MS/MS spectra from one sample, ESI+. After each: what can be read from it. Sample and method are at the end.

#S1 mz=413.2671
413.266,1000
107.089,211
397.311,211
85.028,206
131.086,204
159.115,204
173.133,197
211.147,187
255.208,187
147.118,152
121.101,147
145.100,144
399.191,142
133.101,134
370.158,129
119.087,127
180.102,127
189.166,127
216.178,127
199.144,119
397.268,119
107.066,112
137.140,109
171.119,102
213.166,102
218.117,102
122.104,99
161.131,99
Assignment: Best ion formula, uncertain: C24H38NaO4+. A better scan would help confirm this. tR 169 s.

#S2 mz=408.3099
357.277,1000
147.117,854 C11H15+
325.251,697
355.262,682 C24H35O2+ loss of 2 H2O + NH3
161.133,649 C12H17+
309.259,646 C23H33+ loss of CH9NO4
145.101,638 C11H13+
149.132,518 C11H17+
213.164,445 C16H21+
199.149,418 C15H19+
358.284,410
121.100,399
215.183,372
159.118,366 C12H15+
185.134,314
371.261,312
337.253,293 C24H33O+ loss of H9NO3
173.134,287 C13H17+
119.085,283
133.102,256 C10H13+
183.118,241 C14H15+
356.266,231
93.069,222 C7H9+
105.070,220 C8H9+
135.118,220 C10H15+
187.149,220 C14H19+
193.123,216 C12H17O2+
175.150,200
Assignment: Ion C24H42NO4+, likely [M+NH4]+ of C24H38O4; structure open. Likely class: Steroids and steroid derivatives. tR 185 s.
Structure candidates for C24H38O4 [M+NH4]+, most likely first: 23% 12-Ketolithocholic acid, CC(CCC(=O)O)C1CCC2C3CCC4CC(O)CCC4(C)C3CC(=O)C12C; 11% 3a,7k-chenodeoxy-cholic-acid, CC(CCC(=O)O)C1CCC2C3C(=O)CC4CC(O)CCC4(C)C3CCC12C; 5% 7alpha-hydroxy-3-oxo-5beta-cholan-24-oate, CC(CCC(=O)O)C1CCC2C3C(O)CC4CC(=O)CCC4(C)C3CCC12C; 61% not listed

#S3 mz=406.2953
355.261,1000
325.253,987 C23H33O+ loss of CH7NO3
309.257,675 C23H33+ loss of CH7NO4
145.102,557 C11H13+
147.118,519 C11H15+
371.258,360 C24H35O3+ loss of H2O + NH3
213.165,334 C16H21+
199.150,323 C15H19+
353.245,271
335.237,248 C24H31O+ loss of H9NO3
159.118,242 C12H15+
373.272,220
307.244,196 C23H31+ loss of CH9NO4
337.254,187
356.264,181
161.131,171
133.101,166 C10H13+
211.149,165 C16H19+
372.260,163
135.116,147 C10H15+
310.258,147
326.256,145
215.180,141 C16H23+
193.122,133 C12H17O2+
197.133,127 C15H17+
107.087,127
201.165,125 C15H21+
148.120,123
Assignment: Ion C24H40NO4+, likely [M+NH4]+ of C24H36O4; structure open. Likely class: Steroids and steroid derivatives. tR 182 s.
Structure candidates, most likely first: 49% 3,12-Diketocholanic acid, CC(CCC(=O)O)C1CCC2C3CCC4CC(=O)CCC4(C)C3CC(=O)C12C as [M+NH4]+; 4% CC(CCC(N)=O)C1CCC2C3C(O)CC4CC(O)CCC4(C)C3CC(=O)C12C as [M+H]+; 3% 7,12-Dioxo-5beta-cholan-24-oic acid, CC(CCC(=O)O)C1CCC2C3C(=O)CC4CCCCC4(C)C3CC(=O)C12C as [M+NH4]+; 44% not listed

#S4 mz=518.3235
184.074,1000 C5H15NO4P+
185.078,103
104.107,102 C5H14NO+
124.999,63 C2H6O4P+
86.098,49
146.979,43
Assignment: Ion C26H49NO7P+, likely [M+H]+ of C26H48NO7P; structure open. Likely class: Glycerophospholipids. tR 186 s.

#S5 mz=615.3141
313.152,1000
202.084,622 C10H13NNaO2+
325.152,450
615.312,210
314.156,198
315.169,166
326.156,112
490.233,87
146.058,75 C7H9NNaO+
180.102,59 C10H14NO2+
203.089,58
148.075,54
281.161,53 C13H21N4O3+
327.169,53
190.084,50 C9H13NNaO2+
Assignment: Tentatively Urobilinogen, CCC1=C(C)C(Cc2[nH]c(Cc3[nH]c(CC4NC(=O)C(C)=C4CC)c(C)c3CCC(=O)O)c(CCC(=O)O)c2C)NC1=O (C33H44N4O6, [M+Na]+). Likely class: Tetrapyrroles and derivatives. tR 165 s.
Structure candidates for C33H44N4O6 [M+Na]+, most likely first: 57% Urobilinogen, CCC1=C(C)C(Cc2[nH]c(Cc3[nH]c(CC4NC(=O)C(C)=C4CC)c(C)c3CCC(=O)O)c(CCC(=O)O)c2C)NC1=O; 16% CCC1=C(C)C(Cc2[nH]c(Cc3[nH]c(CC4NC(=O)C(CC)=C4C)c(C)c3CCC(=O)O)c(CCC(=O)O)c2C)NC1=O; 27% not listed

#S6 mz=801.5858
355.264,1000 C24H35O2+
373.274,771 C24H37O3+
357.278,524 C24H37O2+
356.266,258
374.277,183
358.282,136
371.257,79 C24H35O3+
389.267,71 C24H37O4+
337.253,69 C24H33O+
161.132,59 C12H17+
247.171,44 C16H23O2+
353.247,43 C24H33O2+
221.155,42 C14H21O2+
Assignment: Best ion formula, uncertain: C48H81O9+. A better scan would help confirm this. tR 163 s.

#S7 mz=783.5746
357.279,1000 C24H37O2+
355.262,678 C24H35O2+
373.273,604 C24H37O3+
356.267,226
309.258,220 C23H33+
391.283,209 C24H39O4+
358.282,198
374.277,180
337.252,175 C24H33O+
339.268,148 C24H35O+
375.286,112
392.289,100
338.255,75
175.148,73 C13H19+
310.260,69
161.134,66
147.118,55 C11H15+
247.169,52 C16H23O2+
135.117,50 C10H15+
195.139,48 C12H19O2+
327.267,47 C23H35O+
215.181,42
Assignment: Best ion formula, uncertain: C48H79O8+. tR 174 s.
Structure candidates for C48H78O8 [M+H]+, most likely first: 29% CC(CCC(=O)OC1CCC2(C)C(C1)CC(O)C1C2CC(O)C2(C)C(C(C)CCC(=O)O)CCC12)C1CCC2C3CCC4CC(O)CCC4(C)C3CC(O)C12C; 14% CC(CCC(=O)O)C1CCC2C3C(O)CC4CC(OC(=O)CCC(C)C5CCC6C7C(O)CC8CC(O)CCC8(C)C7CC(O)C56C)CCC4(C)C3CCC12C; 4% CC(CCC(=O)OC1CCC2(C)C(C1)CC(O)C1C2CC(O)C2(C)C(C(C)CCC(=O)O)CCC12)C1CCC2C3C(O)CC4CC(O)CCC4(C)C3CCC12C; 53% not listed

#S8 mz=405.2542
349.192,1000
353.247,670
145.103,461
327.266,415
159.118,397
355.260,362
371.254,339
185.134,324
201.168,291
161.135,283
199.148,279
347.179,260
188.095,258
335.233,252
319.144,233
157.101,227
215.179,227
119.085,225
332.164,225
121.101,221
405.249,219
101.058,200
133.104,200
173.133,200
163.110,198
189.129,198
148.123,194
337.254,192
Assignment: Neutral losses: C4H8 to 349.192. By mass alone: 173.133 C13H17+, 159.118 C12H15+, 157.101 C12H13+, 121.101 C9H13+, 119.085 C9H11+. No formula scored well. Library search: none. tR 168 s.

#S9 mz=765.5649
357.278,1000 C24H37O2+
355.263,557 C24H35O2+
373.273,379 C24H37O3+
358.281,204
356.267,171
337.252,156 C24H33O+
391.284,113 C24H39O4+
374.277,105
339.268,75 C24H35O+
261.184,74 C17H25O2+
135.118,59 C10H15+
215.181,52 C16H23+
243.210,50
247.169,50 C16H23O2+
359.287,50
161.134,47
181.123,46 C11H17O2+
195.138,46 C12H19O2+
319.236,45
Assignment: Best ion formula, uncertain: C48H77O7+. Likely class: Steroids and steroid derivatives. A better scan would help confirm this. tR 172 s.

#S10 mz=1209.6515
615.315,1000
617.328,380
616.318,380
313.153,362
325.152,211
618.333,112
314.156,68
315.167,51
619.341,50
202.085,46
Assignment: Best ion formula, uncertain: C66H88N8NaO12+. What was isolated is the M+2 isotope of that ion. tR 167 s.

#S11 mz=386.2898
386.289,1000 precursor
109.102,891 C8H13+
95.085,807 C7H11+
183.177,463
144.102,397 C7H14NO2+
165.165,373 C12H21+
353.249,253
159.117,212 C12H15+
119.084,190
135.116,189
123.117,187 C9H15+
121.104,182
177.130,178
155.088,169
157.102,164 C12H13+
307.245,161
371.257,158
211.152,156
145.051,146 C6H9O4+
215.147,143
171.115,140
270.187,133 C18H24NO+
189.125,132
199.149,132 C15H19+
229.160,130
335.239,129
145.102,126 C11H13+
166.169,121
Assignment: Best ion formula, uncertain: C21H40NO5+. A better scan would help confirm this. tR 171 s.

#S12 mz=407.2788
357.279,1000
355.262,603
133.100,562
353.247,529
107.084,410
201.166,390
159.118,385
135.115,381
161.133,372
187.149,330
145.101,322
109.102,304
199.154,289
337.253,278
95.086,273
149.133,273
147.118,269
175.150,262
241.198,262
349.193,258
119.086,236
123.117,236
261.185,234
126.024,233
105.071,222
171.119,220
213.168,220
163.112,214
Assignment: Best ion formula, uncertain: C24H39O5+. tR 171 s.

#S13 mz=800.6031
355.264,1000 C24H35O2+
408.311,901 C24H42NO4+
357.279,894 C24H37O2+
373.274,844 C24H37O3+
413.266,500
356.266,302
374.278,245
409.314,208
337.252,192 C24H33O+
358.281,147
410.323,122
375.288,113
339.268,107 C24H35O+
414.267,47
338.255,47
Assignment: Best ion formula, uncertain: C48H82NO8+. tR 195 s.

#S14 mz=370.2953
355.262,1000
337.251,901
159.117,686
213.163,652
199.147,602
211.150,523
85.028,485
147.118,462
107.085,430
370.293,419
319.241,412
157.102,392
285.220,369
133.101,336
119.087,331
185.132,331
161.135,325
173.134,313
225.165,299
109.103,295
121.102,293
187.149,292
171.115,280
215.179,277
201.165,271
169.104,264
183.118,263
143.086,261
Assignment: Composition C21H40NO4+; not identified further. A better scan would help confirm this. Much of the strong signal is not assigned to this ion. tR 195 s.

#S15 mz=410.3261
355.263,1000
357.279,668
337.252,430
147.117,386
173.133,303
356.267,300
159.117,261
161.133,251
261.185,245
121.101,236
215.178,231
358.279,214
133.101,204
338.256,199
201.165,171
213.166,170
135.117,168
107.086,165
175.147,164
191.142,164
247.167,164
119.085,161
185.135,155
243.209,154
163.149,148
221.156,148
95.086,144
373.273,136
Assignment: Composition C24H44NO4+; not identified further. tR 173 s.

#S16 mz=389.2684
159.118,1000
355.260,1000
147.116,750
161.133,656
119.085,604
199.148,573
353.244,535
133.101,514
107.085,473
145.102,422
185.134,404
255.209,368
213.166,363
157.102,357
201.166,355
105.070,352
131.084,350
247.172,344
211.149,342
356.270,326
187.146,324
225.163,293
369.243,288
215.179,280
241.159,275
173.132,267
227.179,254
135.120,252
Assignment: Composition C24H37O4+; not identified further. tR 166 s.

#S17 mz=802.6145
357.279,1000 C24H37O2+
358.281,256
415.281,141
410.325,91 C24H44NO4+
375.288,72 C24H39O3+
339.267,71 C24H35O+
355.262,49 C24H35O2+
373.272,45
359.285,44
Assignment: Best ion formula, uncertain: C48H84NO8+. Likely class: Steroids and steroid derivatives. Another ion of the same compound would help confirm this. tR 190 s.

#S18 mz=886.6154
494.323,1000 C24H49NO7P+
184.074,438 C5H15NO4P+
495.327,235
104.107,133 C5H14NO+
476.312,49 C24H47NO6P+
496.329,42
Assignment: Best ion formula, uncertain: C48H89NO11P+. A better scan would help confirm this. tR 192 s.

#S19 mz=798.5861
391.285,1000 C24H39O4+
373.275,771 C24H37O3+
355.264,402 C24H35O2+
392.287,214
374.277,190
309.259,184 C23H33+
413.266,114
356.266,82
337.252,76 C24H33O+
310.261,41
Assignment: Best ion formula, uncertain: C48H80NO8+. Another ion of the same compound would help confirm this. tR 176 s.

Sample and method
Organism or sample type: Mus musculus
Instrument: impact
Material: feces
Genotype: ApoE knockout
Title: ApoE-Knockout Mice Hypoxia Antibiotics
Keywords: Fecal, Mouse, Hypoxia
